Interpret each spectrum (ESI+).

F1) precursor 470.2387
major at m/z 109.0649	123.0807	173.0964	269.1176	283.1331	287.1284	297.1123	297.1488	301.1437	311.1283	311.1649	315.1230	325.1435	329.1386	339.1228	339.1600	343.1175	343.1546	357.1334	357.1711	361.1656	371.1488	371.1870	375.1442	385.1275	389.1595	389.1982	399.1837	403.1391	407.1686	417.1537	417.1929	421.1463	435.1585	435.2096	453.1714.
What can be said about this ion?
Ion C23H36NO9+, likely [M+NH4]+ of C23H32O9; structure open. RT 6.1 min.

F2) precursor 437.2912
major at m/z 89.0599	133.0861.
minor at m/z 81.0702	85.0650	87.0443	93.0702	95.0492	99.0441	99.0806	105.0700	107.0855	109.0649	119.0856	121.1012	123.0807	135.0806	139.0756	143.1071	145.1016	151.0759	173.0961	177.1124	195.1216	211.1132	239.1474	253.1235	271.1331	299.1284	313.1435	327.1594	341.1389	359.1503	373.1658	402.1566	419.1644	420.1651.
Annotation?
By mass alone: 143.1071 C8H15O2+, 133.0861 C6H13O3+, 119.0856 C9H11+, 109.0649 C7H9O+, 107.0855 C8H11+, 99.0806 C6H11O+, 95.0492 C6H7O+, 89.0599 C4H9O2+, 87.0443 C4H7O2+, 81.0702 C6H9+. Candidate ion formulas, none certain: C25H41O6+, score 0.27. RT 6.1 min.

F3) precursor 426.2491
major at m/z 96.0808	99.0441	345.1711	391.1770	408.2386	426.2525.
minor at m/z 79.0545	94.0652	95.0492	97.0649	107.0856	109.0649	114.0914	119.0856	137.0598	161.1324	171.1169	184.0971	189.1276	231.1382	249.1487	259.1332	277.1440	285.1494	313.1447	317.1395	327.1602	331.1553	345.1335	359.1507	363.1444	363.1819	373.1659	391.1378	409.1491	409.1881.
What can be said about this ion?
Ion formula probably C22H36NO7+. This scan alone may not settle the call. (p = 0.74). RT 6.2 min.
Peak formulas, by exact mass: m/z 79.0545 C6H7+; m/z 94.0652 C6H8N+; m/z 95.0492 C6H7O+; m/z 96.0808 C6H10N+; m/z 97.0649 C6H9O+; m/z 99.0441 C5H7O2+; m/z 107.0856 C8H11+; m/z 109.0649 C7H9O+; m/z 114.0914 C6H12NO+; m/z 119.0856 C9H11+; m/z 137.0598 C8H9O2+; m/z 161.1324 C12H17+; m/z 171.1169 C13H15+; m/z 184.0971 C9H14NO3+; m/z 189.1276 C13H17O+; m/z 231.1382 C15H19O2+; m/z 249.1487 C15H21O3+; m/z 277.1440 C16H21O4+; m/z 313.1447 C19H21O4+; m/z 327.1602 C20H23O4+ (loss of C2H13NO3); m/z 331.1553 C19H23O5+ (loss of C3H13NO2); m/z 345.1711 C20H25O5+ (loss of C2H11NO2); m/z 363.1819 C20H27O6+ (loss of C2H9NO); m/z 408.2386 C22H34NO6+ (loss of H2O); m/z 426.2525 precursor

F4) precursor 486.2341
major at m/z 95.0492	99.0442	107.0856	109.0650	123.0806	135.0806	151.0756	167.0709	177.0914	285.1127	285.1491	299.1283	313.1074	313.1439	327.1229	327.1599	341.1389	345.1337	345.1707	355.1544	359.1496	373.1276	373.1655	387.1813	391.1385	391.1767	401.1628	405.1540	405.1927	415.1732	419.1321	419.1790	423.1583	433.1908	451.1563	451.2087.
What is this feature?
The ion is C23H36NO10+. (p = 0.99). RT 6.2 min.
Peak formulas, by exact mass: m/z 95.0492 C6H7O+; m/z 99.0442 C5H7O2+; m/z 107.0856 C8H11+; m/z 109.0650 C7H9O+; m/z 123.0806 C8H11O+; m/z 135.0806 C9H11O+; m/z 151.0756 C9H11O2+; m/z 167.0709 C9H11O3+; m/z 177.0914 C11H13O2+; m/z 327.1599 C20H23O4+; m/z 341.1389 C20H21O5+; m/z 345.1707 C20H25O5+; m/z 355.1544 C21H23O5+; m/z 359.1496 C20H23O6+; m/z 373.1276 C20H21O7+; m/z 373.1655 C21H25O6+; m/z 387.1813 C22H27O6+ (loss of CH9NO4); m/z 391.1385 C20H23O8+ (loss of C3H13NO2); m/z 391.1767 C21H27O7+ (loss of C2H9NO3); m/z 405.1540 C21H25O8+ (loss of C2H11NO2); m/z 405.1927 C22H29O7+ (loss of CH7NO3); m/z 419.1790 C18H29NO10+•

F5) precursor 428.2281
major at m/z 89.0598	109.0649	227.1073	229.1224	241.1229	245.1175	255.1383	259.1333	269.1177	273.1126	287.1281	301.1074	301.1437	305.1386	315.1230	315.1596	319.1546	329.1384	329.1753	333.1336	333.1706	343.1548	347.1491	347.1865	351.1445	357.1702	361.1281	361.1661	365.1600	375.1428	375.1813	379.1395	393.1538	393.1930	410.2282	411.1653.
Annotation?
Ion C21H34NO8+, likely [M+NH4]+ of C21H30O8; structure open. (p = 0.96). RT 6.2 min.
Peak formulas, by exact mass: m/z 89.0598 C4H9O2+; m/z 109.0649 C7H9O+; m/z 227.1073 C15H15O2+; m/z 229.1224 C15H17O2+; m/z 301.1437 C18H21O4+; m/z 315.1230 C18H19O5+; m/z 315.1596 C19H23O4+; m/z 319.1546 C18H23O5+; m/z 329.1384 C19H21O5+ (loss of C2H13NO3); m/z 329.1753 C20H25O4+ (loss of CH9NO4); m/z 333.1336 C18H21O6+ (loss of C3H13NO2); m/z 333.1706 C19H25O5+ (loss of C2H9NO3); m/z 343.1548 C20H23O5+ (loss of CH11NO3); m/z 347.1491 C19H23O6+ (loss of C2H11NO2); m/z 347.1865 C20H27O5+ (loss of CH7NO3); m/z 351.1445 C18H23O7+ (loss of C3H11NO); m/z 357.1702 C21H25O5+ (loss of H9NO3); m/z 361.1661 C20H25O6+ (loss of CH9NO2); m/z 365.1600 C19H25O7+ (loss of C2H9NO); m/z 375.1813 C21H27O6+ (loss of 2 H2O + NH3)

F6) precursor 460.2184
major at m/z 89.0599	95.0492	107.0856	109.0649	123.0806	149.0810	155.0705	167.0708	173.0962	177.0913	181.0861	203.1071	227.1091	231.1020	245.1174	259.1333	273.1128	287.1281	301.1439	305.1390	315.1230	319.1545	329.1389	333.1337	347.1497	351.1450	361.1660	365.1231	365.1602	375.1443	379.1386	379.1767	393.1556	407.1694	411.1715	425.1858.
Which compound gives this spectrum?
Ion C21H34NO10+, likely [M+NH4]+ of C21H30O10; structure open. (p = 0.87). RT 6.3 min.
Peak formulas, by exact mass: m/z 89.0599 C4H9O2+; m/z 95.0492 C6H7O+; m/z 107.0856 C8H11+; m/z 109.0649 C7H9O+; m/z 123.0806 C8H11O+; m/z 149.0810 C6H13O4+; m/z 155.0705 C8H11O3+; m/z 167.0708 C9H11O3+; m/z 173.0962 C12H13O+; m/z 177.0913 C11H13O2+; m/z 181.0861 C10H13O3+; m/z 203.1071 C13H15O2+; m/z 231.1020 C14H15O3+; m/z 245.1174 C15H17O3+; m/z 301.1439 C18H21O4+; m/z 315.1230 C18H19O5+; m/z 319.1545 C18H23O5+; m/z 329.1389 C19H21O5+; m/z 333.1337 C18H21O6+; m/z 347.1497 C19H23O6+; m/z 351.1450 C18H23O7+; m/z 361.1660 C20H25O6+ (loss of CH9NO4); m/z 365.1231 C18H21O8+ (loss of C3H13NO2); m/z 365.1602 C19H25O7+ (loss of C2H9NO3); m/z 375.1443 C20H23O7+ (loss of CH11NO3); m/z 379.1386 C19H23O8+ (loss of C2H11NO2); m/z 379.1767 C20H27O7+ (loss of CH7NO3); m/z 393.1556 C20H25O8+ (loss of CH9NO2); m/z 407.1694 C21H27O8+ (loss of 2 H2O + NH3)

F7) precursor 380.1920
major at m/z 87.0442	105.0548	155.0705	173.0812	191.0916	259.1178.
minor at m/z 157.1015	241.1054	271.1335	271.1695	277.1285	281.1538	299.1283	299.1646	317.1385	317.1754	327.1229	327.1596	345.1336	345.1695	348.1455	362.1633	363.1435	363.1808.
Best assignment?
Likely CC(O)CC(=O)OC(C)CC(=O)OC(C)CC(=O)OC(C)CC(=O)O (C16H26O9, [M+NH4]+). (p = 0.70). RT 6.3 min.
Peak formulas, by exact mass: m/z 87.0442 C4H7O2+; m/z 105.0548 C4H9O3+; m/z 155.0705 C8H11O3+; m/z 173.0812 C8H13O4+; m/z 191.0916 C8H15O5+; m/z 259.1178 C12H19O6+; m/z 277.1285 C12H21O7+
Chance of each structure for C16H26O9 [M+NH4]+: CC(O)CC(=O)OC(C)CC(=O)OC(C)CC(=O)OC(C)CC(=O)O 0.70; none of these 0.30

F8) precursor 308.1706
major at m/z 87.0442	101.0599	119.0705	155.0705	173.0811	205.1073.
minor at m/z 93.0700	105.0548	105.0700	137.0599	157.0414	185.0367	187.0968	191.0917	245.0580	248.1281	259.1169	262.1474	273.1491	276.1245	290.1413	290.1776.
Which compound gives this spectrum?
Tentatively COC(=O)CC(C)OC(=O)CC(C)OC(=O)CC(C)O (C13H22O7, [M+NH4]+). Class: Carboxylic acids and derivatives. (p = 0.51). RT 6.3 min.
Peak formulas, by exact mass: m/z 87.0442 C4H7O2+; m/z 101.0599 C5H9O2+; m/z 105.0548 C4H9O3+; m/z 105.0700 C8H9+; m/z 119.0705 C5H11O3+; m/z 137.0599 C8H9O2+; m/z 155.0705 C8H11O3+; m/z 173.0811 C8H13O4+; m/z 187.0968 C9H15O4+; m/z 191.0917 C8H15O5+; m/z 205.1073 C9H17O5+
Chance of each structure for C13H22O7 [M+NH4]+: COC(=O)CC(C)OC(=O)CC(C)OC(=O)CC(C)O 0.51; none of these 0.49

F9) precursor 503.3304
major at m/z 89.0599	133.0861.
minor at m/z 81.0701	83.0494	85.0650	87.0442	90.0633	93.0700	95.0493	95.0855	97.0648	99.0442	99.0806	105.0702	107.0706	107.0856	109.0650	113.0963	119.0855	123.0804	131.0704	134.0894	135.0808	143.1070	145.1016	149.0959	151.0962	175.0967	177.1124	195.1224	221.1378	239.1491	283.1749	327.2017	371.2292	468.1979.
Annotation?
By mass alone: 133.0861 C6H13O3+, 99.0806 C6H11O+, 89.0599 C4H9O2+, 87.0442 C4H7O2+, 81.0701 C6H9+. RT 6.3 min.

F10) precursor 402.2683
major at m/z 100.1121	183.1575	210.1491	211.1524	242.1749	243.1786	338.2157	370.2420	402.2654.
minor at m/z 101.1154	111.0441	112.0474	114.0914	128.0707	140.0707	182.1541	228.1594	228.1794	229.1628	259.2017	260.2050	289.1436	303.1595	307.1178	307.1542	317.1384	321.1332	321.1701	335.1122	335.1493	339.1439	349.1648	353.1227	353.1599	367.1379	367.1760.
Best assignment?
Neutral losses: CH4O to 370.2420. Candidate ion formulas, none certain: C21H40NO4S+, score 0.54. The first would be C21H39NO4S as [M+H]+. Assuming C21H40NO4S+: assigned ions: 370.2420 C20H36NO3S+, 338.2157 C19H32NO2S+, 260.2050 C14H30NOS+, 243.1786 C14H27OS+, 242.1749 C13H24NO3+, 229.1628 C13H25OS+, 228.1594 C12H22NO3+, 211.1524 C13H23S+, 210.1491 C12H20NO2+, 182.1541 C11H20NO+, 140.0707 C7H10NO2+, 128.0707 C6H10NO2+, 114.0914 C6H12NO+, 111.0441 C6H7O2+, 100.1121 C6H14N+. RT 6.4 min.

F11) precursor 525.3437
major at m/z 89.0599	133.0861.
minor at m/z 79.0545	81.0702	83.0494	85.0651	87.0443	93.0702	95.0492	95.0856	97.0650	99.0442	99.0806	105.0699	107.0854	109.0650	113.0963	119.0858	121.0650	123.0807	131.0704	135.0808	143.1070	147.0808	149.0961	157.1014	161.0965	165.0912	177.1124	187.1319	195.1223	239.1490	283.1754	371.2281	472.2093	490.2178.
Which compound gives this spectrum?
By mass alone: 133.0861 C6H13O3+, 99.0806 C6H11O+, 89.0599 C4H9O2+, 87.0443 C4H7O2+, 81.0702 C6H9+. Candidate ion formulas, none certain: C29H49O8+, score 0.46. RT 6.4 min.

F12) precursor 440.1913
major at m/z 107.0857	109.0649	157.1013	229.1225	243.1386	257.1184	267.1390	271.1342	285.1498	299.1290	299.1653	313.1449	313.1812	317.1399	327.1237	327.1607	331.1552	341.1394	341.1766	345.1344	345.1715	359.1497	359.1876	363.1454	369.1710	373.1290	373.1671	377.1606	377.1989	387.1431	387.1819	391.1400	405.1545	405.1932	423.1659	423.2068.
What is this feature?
Ion C21H30NO9+, likely [M+NH4]+ of C21H26O9; structure open. (p = 0.94). RT 6.5 min.
Peak formulas, by exact mass: m/z 107.0857 C8H11+; m/z 109.0649 C7H9O+; m/z 157.1013 C12H13+; m/z 229.1225 C15H17O2+; m/z 243.1386 C16H19O2+; m/z 257.1184 C16H17O3+; m/z 267.1390 C18H19O2+; m/z 271.1342 C17H19O3+; m/z 285.1498 C18H21O3+; m/z 299.1290 C18H19O4+; m/z 299.1653 C19H23O3+; m/z 313.1449 C19H21O4+; m/z 313.1812 C20H25O3+; m/z 317.1399 C18H21O5+; m/z 327.1237 C19H19O5+; m/z 331.1552 C19H23O5+; m/z 341.1394 C20H21O5+ (loss of CH9NO4); m/z 345.1344 C19H21O6+ (loss of C2H9NO3); m/z 359.1497 C20H23O6+ (loss of CH7NO3); m/z 363.1454 C19H23O7+ (loss of C2H7NO2); m/z 373.1290 C20H21O7+ (loss of CH9NO2); m/z 377.1606 C20H25O7+ (loss of CH5NO2); m/z 387.1431 C21H23O7+ (loss of 2 H2O + NH3); m/z 391.1400 C20H23O8+ (loss of CH7NO); m/z 405.1545 C21H25O8+ (loss of H2O + NH3); m/z 423.1659 C21H27O9+ (loss of NH3)

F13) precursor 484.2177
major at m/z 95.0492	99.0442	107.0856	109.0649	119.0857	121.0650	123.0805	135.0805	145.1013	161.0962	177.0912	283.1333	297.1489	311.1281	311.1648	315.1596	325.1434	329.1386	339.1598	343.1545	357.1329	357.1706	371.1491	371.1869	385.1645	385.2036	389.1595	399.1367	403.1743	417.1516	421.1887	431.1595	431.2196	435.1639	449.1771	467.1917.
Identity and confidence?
Ion C23H34NO10+, likely [M+NH4]+ of C23H30O10; structure open. (p = 0.98). RT 6.5 min.
Peak formulas, by exact mass: m/z 95.0492 C6H7O+; m/z 99.0442 C5H7O2+; m/z 107.0856 C8H11+; m/z 109.0649 C7H9O+; m/z 119.0857 C9H11+; m/z 121.0650 C8H9O+; m/z 123.0805 C8H11O+; m/z 135.0805 C9H11O+; m/z 145.1013 C11H13+; m/z 161.0962 C11H13O+; m/z 177.0912 C11H13O2+; m/z 311.1648 C20H23O3+; m/z 315.1596 C19H23O4+; m/z 325.1434 C20H21O4+; m/z 339.1598 C21H23O4+; m/z 343.1545 C20H23O5+; m/z 357.1329 C20H21O6+; m/z 357.1706 C21H25O5+; m/z 371.1491 C21H23O6+; m/z 371.1869 C22H27O5+; m/z 385.1645 C22H25O6+ (loss of CH9NO4); m/z 389.1595 C21H25O7+ (loss of C2H9NO3); m/z 403.1743 C22H27O7+ (loss of CH7NO3); m/z 435.1639 C22H27O9+ (loss of CH7NO); m/z 467.1917 C23H31O10+ (loss of NH3)

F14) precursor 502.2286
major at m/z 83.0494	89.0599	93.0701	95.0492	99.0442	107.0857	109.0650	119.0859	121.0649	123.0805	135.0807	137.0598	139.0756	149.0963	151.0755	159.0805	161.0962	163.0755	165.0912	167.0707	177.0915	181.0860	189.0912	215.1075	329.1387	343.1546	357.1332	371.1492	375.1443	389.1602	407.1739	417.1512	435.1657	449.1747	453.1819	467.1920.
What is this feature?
Ion formula probably C23H36NO11+. (p = 0.56). RT 6.5 min.
Peak formulas, by exact mass: m/z 83.0494 C5H7O+; m/z 89.0599 C4H9O2+; m/z 93.0701 C7H9+; m/z 95.0492 C6H7O+; m/z 99.0442 C5H7O2+; m/z 107.0857 C8H11+; m/z 109.0650 C7H9O+; m/z 119.0859 C9H11+; m/z 121.0649 C8H9O+; m/z 123.0805 C8H11O+; m/z 135.0807 C9H11O+; m/z 137.0598 C8H9O2+; m/z 139.0756 C8H11O2+; m/z 149.0963 C10H13O+; m/z 151.0755 C9H11O2+; m/z 159.0805 C11H11O+; m/z 161.0962 C11H13O+; m/z 163.0755 C10H11O2+; m/z 165.0912 C10H13O2+; m/z 167.0707 C9H11O3+; m/z 177.0915 C11H13O2+; m/z 181.0860 C10H13O3+; m/z 189.0912 C12H13O2+; m/z 215.1075 C14H15O2+; m/z 343.1546 C20H23O5+; m/z 357.1332 C20H21O6+; m/z 371.1492 C21H23O6+; m/z 375.1443 C20H23O7+; m/z 389.1602 C21H25O7+; m/z 435.1657 C22H27O9+ (loss of CH9NO2); m/z 467.1920 C23H31O10+ (loss of H2O + NH3)

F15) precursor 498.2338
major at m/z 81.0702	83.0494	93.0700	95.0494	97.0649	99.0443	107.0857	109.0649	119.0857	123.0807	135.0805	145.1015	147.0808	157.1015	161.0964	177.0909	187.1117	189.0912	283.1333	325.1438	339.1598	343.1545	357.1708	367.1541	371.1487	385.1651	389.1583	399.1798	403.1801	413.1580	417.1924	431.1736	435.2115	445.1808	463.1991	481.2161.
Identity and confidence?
The ion is C24H36NO10+. (p = 1.00). RT 6.6 min.
Peak formulas, by exact mass: m/z 81.0702 C6H9+; m/z 83.0494 C5H7O+; m/z 93.0700 C7H9+; m/z 95.0494 C6H7O+; m/z 97.0649 C6H9O+; m/z 99.0443 C5H7O2+; m/z 107.0857 C8H11+; m/z 109.0649 C7H9O+; m/z 119.0857 C9H11+; m/z 123.0807 C8H11O+; m/z 135.0805 C9H11O+; m/z 145.1015 C11H13+; m/z 147.0808 C10H11O+; m/z 157.1015 C12H13+; m/z 161.0964 C11H13O+; m/z 177.0909 C11H13O2+; m/z 187.1117 C13H15O+; m/z 189.0912 C12H13O2+; m/z 339.1598 C21H23O4+; m/z 357.1708 C21H25O5+; m/z 367.1541 C22H23O5+; m/z 371.1487 C21H23O6+; m/z 385.1651 C22H25O6+; m/z 399.1798 C23H27O6+ (loss of CH9NO4); m/z 417.1924 C23H29O7+ (loss of CH7NO3); m/z 435.2115 C19H33NO10+•

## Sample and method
Source given for the study: environmental samples
Mass spectrometer: Q Exactive
Study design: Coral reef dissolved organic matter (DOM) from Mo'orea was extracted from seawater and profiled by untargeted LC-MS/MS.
Material: seawater DOM (PPL extract)
Method: Q Exactive LC-MS/MS, PPL extract
Setting: coral reef, Mo'orea
Dataset: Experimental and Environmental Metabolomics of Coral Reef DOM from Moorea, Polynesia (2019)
